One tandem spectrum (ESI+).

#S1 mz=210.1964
**abundant** 210.197 [C12H24N3+ precursor]	167.154 [C10H19N2+]	139.123 [C8H15N2+]
**less abundant** 170.096	153.139 [C9H17N2+]	146.961	128.951	119.957	117.959	100.112 [C6H14N+]
-> Ion formula probably C12H24N3+. Estimated probability 0.70. Retention time: 715 s.

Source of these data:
Source given for the study: Mammalia
Mass spectrometer: Q Exactive
Sample metadata: material: in vitro digested food; extract: 50% methanol; method: LC-MS/MS, Q Exactive, DDA
Project: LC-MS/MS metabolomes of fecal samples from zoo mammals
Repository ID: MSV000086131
